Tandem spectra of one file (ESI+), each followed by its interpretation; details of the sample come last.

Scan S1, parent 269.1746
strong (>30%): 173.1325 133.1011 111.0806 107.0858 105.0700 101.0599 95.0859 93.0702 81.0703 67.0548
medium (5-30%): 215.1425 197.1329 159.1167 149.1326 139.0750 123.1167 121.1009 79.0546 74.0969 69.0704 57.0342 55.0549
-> Fragments with one fitting formula: 149.1326 C11H17+, 123.1167 C9H15+, 111.0806 C7H11O+, 107.0858 C8H11+, 105.0700 C8H9+, 101.0599 C5H9O2+, 95.0859 C7H11+, 93.0702 C7H9+, 81.0703 C6H9+, 79.0546 C6H7+, 74.0969 C4H12N+, 69.0704 C5H9+, 67.0548 C5H7+. tR 184 s.

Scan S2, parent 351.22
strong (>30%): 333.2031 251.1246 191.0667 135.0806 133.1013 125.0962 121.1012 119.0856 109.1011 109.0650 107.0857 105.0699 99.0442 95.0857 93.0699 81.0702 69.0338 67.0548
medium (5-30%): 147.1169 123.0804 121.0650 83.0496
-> Fragments with one fitting formula: 135.0806 C9H11O+, 125.0962 C8H13O+, 123.0804 C8H11O+, 121.0650 C8H9O+, 119.0856 C9H11+, 109.1011 C8H13+, 109.0650 C7H9O+, 107.0857 C8H11+, 105.0699 C8H9+, 99.0442 C5H7O2+, 95.0857 C7H11+, 93.0699 C7H9+, 83.0496 C5H7O+, 81.0702 C6H9+, 69.0338 C4H5O+, 67.0548 C5H7+. tR 185 s.

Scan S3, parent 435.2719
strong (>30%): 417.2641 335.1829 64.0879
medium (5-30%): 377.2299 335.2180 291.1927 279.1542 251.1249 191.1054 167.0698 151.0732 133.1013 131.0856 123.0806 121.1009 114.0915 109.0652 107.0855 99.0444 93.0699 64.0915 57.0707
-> Fragments with one fitting formula: 131.0856 C10H11+, 123.0806 C8H11O+, 114.0915 C6H12NO+, 109.0652 C7H9O+, 107.0855 C8H11+, 99.0444 C5H7O2+, 93.0699 C7H9+. tR 185 s.

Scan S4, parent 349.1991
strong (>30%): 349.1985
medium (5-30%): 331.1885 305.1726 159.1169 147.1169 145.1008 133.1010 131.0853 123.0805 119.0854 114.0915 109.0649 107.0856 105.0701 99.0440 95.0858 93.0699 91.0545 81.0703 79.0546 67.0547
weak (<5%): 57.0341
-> Fragments with one fitting formula: 131.0853 C10H11+, 123.0805 C8H11O+, 119.0854 C9H11+, 114.0915 C6H12NO+, 109.0649 C7H9O+, 107.0856 C8H11+, 105.0701 C8H9+, 99.0440 C5H7O2+, 95.0858 C7H11+, 93.0699 C7H9+, 91.0545 C7H7+, 81.0703 C6H9+, 79.0546 C6H7+, 67.0547 C5H7+. Possible markers: 91.0545 (benzyl or tropylium). tR 186 s.

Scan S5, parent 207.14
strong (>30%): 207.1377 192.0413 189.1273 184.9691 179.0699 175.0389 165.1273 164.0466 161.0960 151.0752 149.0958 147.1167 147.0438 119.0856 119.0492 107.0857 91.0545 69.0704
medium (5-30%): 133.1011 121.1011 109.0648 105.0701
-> Fragments with one fitting formula: 119.0856 C9H11+, 109.0648 C7H9O+, 107.0857 C8H11+, 105.0701 C8H9+, 91.0545 C7H7+, 69.0704 C5H9+. Possible markers: 91.0545 (benzyl or tropylium). tR 186 s.

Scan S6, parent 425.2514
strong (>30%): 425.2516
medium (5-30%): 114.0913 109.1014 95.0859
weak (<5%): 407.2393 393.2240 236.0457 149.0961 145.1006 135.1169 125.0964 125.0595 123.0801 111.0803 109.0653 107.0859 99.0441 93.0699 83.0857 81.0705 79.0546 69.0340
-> Fragments with one fitting formula: 149.0961 C10H13O+, 125.0964 C8H13O+, 125.0595 C7H9O2+, 114.0913 C6H12NO+, 111.0803 C7H11O+, 109.1014 C8H13+, 109.0653 C7H9O+, 107.0859 C8H11+, 99.0441 C5H7O2+, 95.0859 C7H11+, 93.0699 C7H9+, 83.0857 C6H11+, 79.0546 C6H7+, 69.0340 C4H5O+. tR 188 s.

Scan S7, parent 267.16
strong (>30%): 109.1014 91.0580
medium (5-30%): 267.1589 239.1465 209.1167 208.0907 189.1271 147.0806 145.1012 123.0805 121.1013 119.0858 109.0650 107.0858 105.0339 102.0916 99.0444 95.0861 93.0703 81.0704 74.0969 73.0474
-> Fragments with one fitting formula: 123.0805 C8H11O+, 119.0858 C9H11+, 109.1014 C8H13+, 109.0650 C7H9O+, 107.0858 C8H11+, 102.0916 C5H12NO+, 99.0444 C5H7O2+, 95.0861 C7H11+, 93.0703 C7H9+, 81.0704 C6H9+, 74.0969 C4H12N+. tR 188 s.

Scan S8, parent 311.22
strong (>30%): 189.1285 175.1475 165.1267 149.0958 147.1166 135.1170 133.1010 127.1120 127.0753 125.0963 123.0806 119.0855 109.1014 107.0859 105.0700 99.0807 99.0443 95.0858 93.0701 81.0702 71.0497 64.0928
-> Fragments with one fitting formula: 127.1120 C8H15O+, 127.0753 C7H11O2+, 125.0963 C8H13O+, 123.0806 C8H11O+, 119.0855 C9H11+, 109.1014 C8H13+, 107.0859 C8H11+, 105.0700 C8H9+, 99.0807 C6H11O+, 99.0443 C5H7O2+, 95.0858 C7H11+, 93.0701 C7H9+, 81.0702 C6H9+, 71.0497 C4H7O+. tR 189 s.

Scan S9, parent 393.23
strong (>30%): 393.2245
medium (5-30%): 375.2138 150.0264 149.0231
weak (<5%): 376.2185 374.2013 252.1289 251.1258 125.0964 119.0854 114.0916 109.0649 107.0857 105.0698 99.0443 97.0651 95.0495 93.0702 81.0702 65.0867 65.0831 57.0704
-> Fragments with one fitting formula: 149.0231 C8H5O3+, 125.0964 C8H13O+, 114.0916 C6H12NO+, 109.0649 C7H9O+, 107.0857 C8H11+, 99.0443 C5H7O2+, 93.0702 C7H9+, 81.0702 C6H9+, 57.0704 C4H9+. Possible markers: 149.0231 (phthalate). tR 190 s.

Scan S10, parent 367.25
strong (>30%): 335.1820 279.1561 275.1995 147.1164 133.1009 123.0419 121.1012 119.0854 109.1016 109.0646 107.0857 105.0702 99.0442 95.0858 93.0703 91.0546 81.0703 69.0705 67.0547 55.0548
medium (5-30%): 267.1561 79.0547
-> Fragments with one fitting formula: 119.0854 C9H11+, 109.1016 C8H13+, 109.0646 C7H9O+, 107.0857 C8H11+, 105.0702 C8H9+, 99.0442 C5H7O2+, 95.0858 C7H11+, 93.0703 C7H9+, 91.0546 C7H7+, 81.0703 C6H9+, 79.0547 C6H7+, 67.0547 C5H7+, 55.0548 C4H7+. Possible markers: 91.0546 (benzyl or tropylium). tR 191 s.

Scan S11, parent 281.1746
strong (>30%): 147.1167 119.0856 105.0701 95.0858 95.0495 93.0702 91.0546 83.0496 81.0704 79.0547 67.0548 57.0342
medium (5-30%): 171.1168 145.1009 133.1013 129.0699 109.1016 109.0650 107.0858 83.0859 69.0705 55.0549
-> Fragments with one fitting formula: 119.0856 C9H11+, 109.1016 C8H13+, 109.0650 C7H9O+, 107.0858 C8H11+, 105.0701 C8H9+, 95.0858 C7H11+, 95.0495 C6H7O+, 93.0702 C7H9+, 91.0546 C7H7+, 83.0859 C6H11+, 83.0496 C5H7O+, 81.0704 C6H9+, 79.0547 C6H7+, 69.0705 C5H9+, 67.0548 C5H7+. Possible markers: 91.0546 (benzyl or tropylium). tR 192 s.

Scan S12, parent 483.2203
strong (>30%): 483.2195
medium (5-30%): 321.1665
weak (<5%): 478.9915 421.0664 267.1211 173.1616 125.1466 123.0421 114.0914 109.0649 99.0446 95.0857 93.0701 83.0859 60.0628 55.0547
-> Fragments with one fitting formula: 114.0914 C6H12NO+, 109.0649 C7H9O+, 99.0446 C5H7O2+, 95.0857 C7H11+, 93.0701 C7H9+, 83.0859 C6H11+, 55.0547 C4H7+. tR 193 s.

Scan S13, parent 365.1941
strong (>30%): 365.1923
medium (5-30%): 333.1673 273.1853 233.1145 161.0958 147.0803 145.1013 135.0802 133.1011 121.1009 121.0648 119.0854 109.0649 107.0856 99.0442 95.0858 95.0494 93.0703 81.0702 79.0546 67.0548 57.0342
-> Fragments with one fitting formula: 147.0803 C10H11O+, 135.0802 C9H11O+, 121.0648 C8H9O+, 119.0854 C9H11+, 109.0649 C7H9O+, 107.0856 C8H11+, 99.0442 C5H7O2+, 95.0858 C7H11+, 95.0494 C6H7O+, 93.0703 C7H9+, 81.0702 C6H9+, 79.0546 C6H7+, 67.0548 C5H7+. tR 193 s.

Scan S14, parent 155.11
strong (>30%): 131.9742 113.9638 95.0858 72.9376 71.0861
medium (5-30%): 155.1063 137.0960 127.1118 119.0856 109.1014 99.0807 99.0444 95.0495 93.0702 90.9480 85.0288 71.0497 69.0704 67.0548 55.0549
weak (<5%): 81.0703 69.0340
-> No annotation. tR 194 s.

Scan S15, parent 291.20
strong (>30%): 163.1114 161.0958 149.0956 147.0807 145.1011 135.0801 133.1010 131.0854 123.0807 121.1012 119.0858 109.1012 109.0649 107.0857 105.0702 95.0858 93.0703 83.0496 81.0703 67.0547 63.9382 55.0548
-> Fragments with one fitting formula: 83.0496 C5H7O+, 81.0703 C6H9+, 67.0547 C5H7+, 55.0548 C4H7+. tR 197 s.

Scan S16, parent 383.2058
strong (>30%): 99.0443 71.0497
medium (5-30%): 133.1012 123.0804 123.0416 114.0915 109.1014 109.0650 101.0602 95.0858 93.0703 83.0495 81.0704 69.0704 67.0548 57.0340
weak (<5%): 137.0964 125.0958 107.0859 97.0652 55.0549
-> Fragments with one fitting formula: 123.0804 C8H11O+, 114.0915 C6H12NO+, 109.1014 C8H13+, 109.0650 C7H9O+, 101.0602 C5H9O2+, 99.0443 C5H7O2+, 95.0858 C7H11+, 93.0703 C7H9+, 83.0495 C5H7O+, 81.0704 C6H9+, 71.0497 C4H7O+, 69.0704 C5H9+, 67.0548 C5H7+, 57.0340 C3H5O+. tR 197 s.

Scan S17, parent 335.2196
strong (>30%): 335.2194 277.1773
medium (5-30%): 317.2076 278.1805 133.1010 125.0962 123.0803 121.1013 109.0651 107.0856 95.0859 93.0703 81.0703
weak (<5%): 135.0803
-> Fragments with one fitting formula: 125.0962 C8H13O+, 123.0803 C8H11O+, 109.0651 C7H9O+, 107.0856 C8H11+, 95.0859 C7H11+, 93.0703 C7H9+, 81.0703 C6H9+. tR 198 s.

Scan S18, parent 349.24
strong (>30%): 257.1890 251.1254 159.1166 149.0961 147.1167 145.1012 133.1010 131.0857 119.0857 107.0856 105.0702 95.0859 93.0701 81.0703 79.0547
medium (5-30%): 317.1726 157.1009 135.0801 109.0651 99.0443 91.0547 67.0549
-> Fragments with one fitting formula: 157.1009 C12H13+, 149.0961 C10H13O+, 131.0857 C10H11+, 119.0857 C9H11+, 109.0651 C7H9O+, 107.0856 C8H11+, 105.0702 C8H9+, 99.0443 C5H7O2+, 95.0859 C7H11+, 93.0701 C7H9+, 91.0547 C7H7+, 81.0703 C6H9+, 79.0547 C6H7+. Possible markers: 91.0547 (benzyl or tropylium). tR 198 s.

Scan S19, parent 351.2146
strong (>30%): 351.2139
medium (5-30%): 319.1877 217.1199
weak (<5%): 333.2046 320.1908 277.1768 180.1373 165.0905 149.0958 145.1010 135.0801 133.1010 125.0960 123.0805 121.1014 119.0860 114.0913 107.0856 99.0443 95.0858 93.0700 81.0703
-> Fragments with one fitting formula: 125.0960 C8H13O+, 123.0805 C8H11O+, 119.0860 C9H11+, 114.0913 C6H12NO+, 107.0856 C8H11+, 99.0443 C5H7O2+, 95.0858 C7H11+, 93.0700 C7H9+, 81.0703 C6H9+. tR 198 s.

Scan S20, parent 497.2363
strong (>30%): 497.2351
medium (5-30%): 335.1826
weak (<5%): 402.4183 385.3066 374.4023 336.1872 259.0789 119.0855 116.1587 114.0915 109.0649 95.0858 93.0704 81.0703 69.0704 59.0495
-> Fragments with one fitting formula: 114.0915 C6H12NO+, 95.0858 C7H11+, 93.0704 C7H9+, 69.0704 C5H9+. tR 200 s.

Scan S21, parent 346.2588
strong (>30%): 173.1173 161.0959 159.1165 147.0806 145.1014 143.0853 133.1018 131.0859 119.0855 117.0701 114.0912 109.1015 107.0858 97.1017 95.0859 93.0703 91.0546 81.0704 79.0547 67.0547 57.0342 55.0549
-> Fragments with one fitting formula: 173.1173 C9H17O3+, 143.0853 C11H11+, 131.0859 C10H11+, 119.0855 C9H11+, 117.0701 C9H9+, 114.0912 C6H12NO+, 109.1015 C8H13+, 107.0858 C8H11+, 97.1017 C7H13+, 95.0859 C7H11+, 93.0703 C7H9+, 91.0546 C7H7+, 81.0704 C6H9+, 79.0547 C6H7+, 67.0547 C5H7+. Possible markers: 91.0546 (benzyl or tropylium). tR 200 s.

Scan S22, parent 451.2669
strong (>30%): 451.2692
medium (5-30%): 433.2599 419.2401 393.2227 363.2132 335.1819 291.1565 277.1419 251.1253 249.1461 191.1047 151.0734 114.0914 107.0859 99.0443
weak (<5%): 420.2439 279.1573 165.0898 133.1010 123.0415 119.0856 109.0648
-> Fragments with one fitting formula: 119.0856 C9H11+, 114.0914 C6H12NO+, 109.0648 C7H9O+, 107.0859 C8H11+, 99.0443 C5H7O2+. tR 200 s.

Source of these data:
Sample origin: Euphorbiaceae
Instrument: Q-Exactive Plus
Preparation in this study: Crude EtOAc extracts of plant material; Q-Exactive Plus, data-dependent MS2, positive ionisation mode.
Material: plant crude extract
Extract: ethyl acetate
Method: Q-Exactive Plus, ddMS2, positive mode
Setting: New Caledonia
Title: New Caledonian Euphorbiaceae part1
